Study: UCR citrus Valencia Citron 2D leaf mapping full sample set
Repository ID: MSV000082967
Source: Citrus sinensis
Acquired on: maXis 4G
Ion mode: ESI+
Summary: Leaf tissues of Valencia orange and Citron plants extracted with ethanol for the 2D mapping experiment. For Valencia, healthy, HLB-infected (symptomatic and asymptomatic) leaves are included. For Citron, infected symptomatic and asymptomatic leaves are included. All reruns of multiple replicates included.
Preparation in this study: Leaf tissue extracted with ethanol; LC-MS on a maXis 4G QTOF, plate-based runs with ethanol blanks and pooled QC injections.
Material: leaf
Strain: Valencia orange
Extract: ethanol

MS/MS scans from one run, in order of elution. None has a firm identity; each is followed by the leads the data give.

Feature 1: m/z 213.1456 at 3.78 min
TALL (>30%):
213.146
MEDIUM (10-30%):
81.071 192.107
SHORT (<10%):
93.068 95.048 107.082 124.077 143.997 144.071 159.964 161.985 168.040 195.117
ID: Best ion formula, uncertain: C10H22NaO3+. Another ion of the same compound would help confirm this.

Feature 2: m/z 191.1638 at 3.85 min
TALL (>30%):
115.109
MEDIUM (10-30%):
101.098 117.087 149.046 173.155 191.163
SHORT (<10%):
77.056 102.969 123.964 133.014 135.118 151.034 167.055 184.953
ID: Ion formula C10H23O3+; adduct and structure open. A better scan would help confirm this. Some main peaks are unassigned, so the spectrum may be mixed.

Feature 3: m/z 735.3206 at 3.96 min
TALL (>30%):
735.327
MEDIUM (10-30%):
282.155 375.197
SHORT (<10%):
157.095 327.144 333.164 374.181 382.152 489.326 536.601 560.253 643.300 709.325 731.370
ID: Ion C37H44N8NaO7+, likely [M+Na]+ of C37H44N8O7; structure open. Class: Carboxylic acids and derivatives. Another ion of the same compound would help confirm this. Confidence 0.89.

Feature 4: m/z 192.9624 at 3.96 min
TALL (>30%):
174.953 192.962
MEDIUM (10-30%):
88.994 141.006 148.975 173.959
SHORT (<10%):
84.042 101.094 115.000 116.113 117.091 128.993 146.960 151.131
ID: Likely inorganic or metal-containing ion. A better scan would help confirm this. Confidence 0.78.

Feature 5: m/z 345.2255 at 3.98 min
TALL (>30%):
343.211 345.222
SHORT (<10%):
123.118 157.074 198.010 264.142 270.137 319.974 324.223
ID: Best ion formula, uncertain: C16H34NaO6+. Another ion of the same compound would help confirm this.

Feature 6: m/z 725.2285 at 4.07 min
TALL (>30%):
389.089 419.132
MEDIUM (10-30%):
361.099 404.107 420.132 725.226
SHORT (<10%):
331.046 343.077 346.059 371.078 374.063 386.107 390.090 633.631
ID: Ion C33H41O18+, likely [M+H]+ of C33H40O18; structure open. Confidence 0.77.
Chance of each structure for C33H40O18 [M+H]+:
  Natsudaidain 3-(4-O-3-hydroxy-3-methylglutaroylglucoside), COc1ccc(-c2oc3c(OC)c(OC)c(OC)c(OC)c3c(=O)c2OC2OC(CO)C(OC(=O)CC(C)(O)CC(=O)O)C(O)C2O)cc1OC (21%)
  COc1ccc(-c2oc3c(OC)c(OC)c(OC)c(OC)c3c(=O)c2OC2OC(COC(=O)CC(C)(O)CC(=O)O)C(O)C(O)C2O)cc1OC (5%)
  something else (74%)

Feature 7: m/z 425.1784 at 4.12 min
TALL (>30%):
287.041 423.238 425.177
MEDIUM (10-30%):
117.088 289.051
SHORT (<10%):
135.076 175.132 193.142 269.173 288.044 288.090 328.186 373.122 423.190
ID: Best ion formula, uncertain: C19H30NaO9+.

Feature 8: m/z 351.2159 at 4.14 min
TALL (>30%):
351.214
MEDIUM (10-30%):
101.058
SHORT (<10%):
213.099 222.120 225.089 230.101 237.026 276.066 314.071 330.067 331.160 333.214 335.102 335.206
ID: Best ion formula, uncertain: C20H31O5+.

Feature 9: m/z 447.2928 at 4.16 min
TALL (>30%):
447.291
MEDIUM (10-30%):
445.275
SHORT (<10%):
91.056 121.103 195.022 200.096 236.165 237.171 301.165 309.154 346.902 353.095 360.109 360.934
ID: Best ion formula, uncertain: C21H44NaO8+. Another ion of the same compound would help confirm this.

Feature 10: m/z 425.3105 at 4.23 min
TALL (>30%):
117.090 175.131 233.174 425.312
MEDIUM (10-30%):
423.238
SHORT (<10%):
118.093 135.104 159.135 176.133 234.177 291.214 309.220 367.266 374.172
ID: Likely PPG (7), CC(O)COC(C)COC(C)COC(C)COC(C)COC(C)COC(C)CO (C21H44O8, [M+H]+). A better scan would help confirm this. Confidence 0.77.
Chance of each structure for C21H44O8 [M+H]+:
  PPG (7), CC(O)COC(C)COC(C)COC(C)COC(C)COC(C)COC(C)CO (77%)
  CC(O)COCC(C)OCC(C)OCC(C)OCC(C)OCC(C)OCC(C)O (5%)
  something else (18%)

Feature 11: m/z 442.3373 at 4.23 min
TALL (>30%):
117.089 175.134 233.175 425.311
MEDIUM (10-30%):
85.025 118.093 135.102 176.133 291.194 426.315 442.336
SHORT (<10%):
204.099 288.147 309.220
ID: Mass differences fit NH3 to 425.311. Tentatively PPG (7), CC(O)COC(C)COC(C)COC(C)COC(C)COC(C)COC(C)CO or a related isomer (C21H44O8, [M+NH4]+). Class: Organooxygen compounds. Confidence 0.55.
Chance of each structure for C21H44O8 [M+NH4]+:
  PPG (7), CC(O)COC(C)COC(C)COC(C)COC(C)COC(C)COC(C)CO (22%)
  OCCCOCCCOCCCOCCCOCCCOCCCOCCCO (10%)
  CC(O)COCC(C)OCC(C)OCC(C)OCC(C)OCC(C)OCC(C)O (5%)
  something else (63%)

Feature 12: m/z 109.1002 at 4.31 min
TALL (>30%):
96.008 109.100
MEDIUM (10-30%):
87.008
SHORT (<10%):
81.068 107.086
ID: Mass differences fit C2H4 to 81.068. Ion formula C8H13+; adduct and structure open. A better scan would help confirm this.

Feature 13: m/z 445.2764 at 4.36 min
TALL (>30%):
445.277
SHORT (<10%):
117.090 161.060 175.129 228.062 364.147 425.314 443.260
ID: Best ion formula, uncertain: C21H42NaO8+. Another ion of the same compound would help confirm this.

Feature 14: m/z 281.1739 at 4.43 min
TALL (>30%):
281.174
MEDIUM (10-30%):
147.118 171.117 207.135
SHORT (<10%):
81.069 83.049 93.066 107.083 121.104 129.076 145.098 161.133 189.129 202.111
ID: Ion formula C16H25O4+; adduct and structure open.

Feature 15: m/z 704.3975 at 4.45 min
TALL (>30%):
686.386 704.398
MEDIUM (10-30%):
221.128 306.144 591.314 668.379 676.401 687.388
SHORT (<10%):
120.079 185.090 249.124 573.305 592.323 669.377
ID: Mass differences fit H2O to 686.386, CO to 676.401. Best ion formula, uncertain: C34H54N7O9+. Class: Carboxylic acids and derivatives. Confidence 0.89.

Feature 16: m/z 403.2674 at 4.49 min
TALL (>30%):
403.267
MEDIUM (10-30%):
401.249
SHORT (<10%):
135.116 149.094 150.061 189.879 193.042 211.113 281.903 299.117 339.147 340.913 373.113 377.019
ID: Best ion formula, uncertain: C19H40NaO7+. Another ion of the same compound would help confirm this.

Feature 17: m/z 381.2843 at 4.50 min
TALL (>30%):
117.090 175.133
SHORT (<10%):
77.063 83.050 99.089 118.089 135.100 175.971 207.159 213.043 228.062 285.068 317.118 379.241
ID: Ion C19H41O7+, likely [M+H]+ of C19H40O7; structure open. A better scan would help confirm this. Confidence 0.72.
Chance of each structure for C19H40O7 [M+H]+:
  COC(C)COC(C)COC(C)COC(C)COC(C)COC(C)CO (25%)
  COCC(C)OCC(C)OCC(C)OCC(C)OCC(C)OCC(C)O (12%)
  CC(CO)OCC(C)OCCCCOC(C)COC(C)COC(C)CO (3%)
  something else (60%)

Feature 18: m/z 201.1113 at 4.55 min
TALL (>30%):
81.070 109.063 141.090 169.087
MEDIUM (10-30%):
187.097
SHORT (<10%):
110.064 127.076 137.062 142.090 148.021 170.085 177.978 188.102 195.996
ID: Mass differences fit C2H4O2 to 141.090. Ion formula C10H17O4+; adduct and structure open. A better scan would help confirm this. Confidence 0.98.
Chance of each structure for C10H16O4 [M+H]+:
  dimethyl cyclohexanedicarboxylate, COC(=O)C1CCC(C(=O)OC)CC1 (20%)
  dimethyl 2-methyl-5-methylidenehexanedioate, C=C(CCC(C)C(=O)OC)C(=O)OC (5%)
  something else (75%)

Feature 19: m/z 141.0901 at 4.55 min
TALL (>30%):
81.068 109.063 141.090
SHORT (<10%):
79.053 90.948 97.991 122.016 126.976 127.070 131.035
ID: Mass differences fit CH4O to 109.063, C2H4O2 to 81.068. Ion formula C8H13O2+; adduct and structure open. A better scan would help confirm this. Some main peaks are unassigned, so the spectrum may be mixed.

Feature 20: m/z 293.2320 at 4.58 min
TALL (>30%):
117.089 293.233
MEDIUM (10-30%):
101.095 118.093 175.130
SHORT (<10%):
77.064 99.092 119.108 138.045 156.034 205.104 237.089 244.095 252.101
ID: Best ion formula, uncertain: C15H33O5+. A better scan would help confirm this. Confidence 0.77.

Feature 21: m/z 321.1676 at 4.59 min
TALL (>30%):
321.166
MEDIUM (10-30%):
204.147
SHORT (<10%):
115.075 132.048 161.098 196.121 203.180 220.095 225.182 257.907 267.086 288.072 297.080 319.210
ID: Best ion formula, uncertain: C16H26NaO5+. Another ion of the same compound would help confirm this.

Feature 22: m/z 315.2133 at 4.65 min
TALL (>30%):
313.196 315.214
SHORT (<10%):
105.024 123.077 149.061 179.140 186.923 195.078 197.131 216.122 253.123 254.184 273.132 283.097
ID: Best ion formula, uncertain: C15H32NaO5+. Another ion of the same compound would help confirm this.

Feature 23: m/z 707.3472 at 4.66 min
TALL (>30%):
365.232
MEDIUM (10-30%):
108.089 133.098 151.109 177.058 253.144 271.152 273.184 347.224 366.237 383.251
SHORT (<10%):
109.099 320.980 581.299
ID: Best ion formula, uncertain: C33H55O16+. A better scan would help confirm this. Confidence 0.80.

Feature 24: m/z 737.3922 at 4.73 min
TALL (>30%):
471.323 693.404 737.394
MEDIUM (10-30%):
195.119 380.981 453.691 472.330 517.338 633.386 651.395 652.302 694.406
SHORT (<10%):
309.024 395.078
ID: Mass differences fit CO2 to 693.404. Best ion formula, uncertain: C43H53N4O7+. Confidence 0.52.

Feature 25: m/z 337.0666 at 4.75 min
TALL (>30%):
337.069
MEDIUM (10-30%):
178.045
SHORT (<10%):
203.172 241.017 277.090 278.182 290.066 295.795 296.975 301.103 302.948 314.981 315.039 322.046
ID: Ion formula C17H14NaO6+; adduct and structure open. Another ion of the same compound would help confirm this.

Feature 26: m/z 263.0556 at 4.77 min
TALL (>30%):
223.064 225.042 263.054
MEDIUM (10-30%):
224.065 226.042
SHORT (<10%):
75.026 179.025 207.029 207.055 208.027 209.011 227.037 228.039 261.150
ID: Likely siloxane background ion. Confidence 0.95.

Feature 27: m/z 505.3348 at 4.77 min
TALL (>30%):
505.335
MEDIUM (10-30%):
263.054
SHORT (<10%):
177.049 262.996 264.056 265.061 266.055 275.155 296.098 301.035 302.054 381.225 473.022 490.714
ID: Best ion formula, uncertain: C24H50NaO9+. Another ion of the same compound would help confirm this.

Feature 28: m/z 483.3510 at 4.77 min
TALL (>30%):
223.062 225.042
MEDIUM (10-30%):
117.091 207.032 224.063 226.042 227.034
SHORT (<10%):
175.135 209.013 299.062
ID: Likely siloxane background ion. Confidence 0.95.

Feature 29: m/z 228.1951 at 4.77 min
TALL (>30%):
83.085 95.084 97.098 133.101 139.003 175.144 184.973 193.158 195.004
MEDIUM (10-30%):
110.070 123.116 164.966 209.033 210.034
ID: Mass differences fit H2O + NH3 to 193.158. Ion formula C13H26NO2+; adduct and structure open.
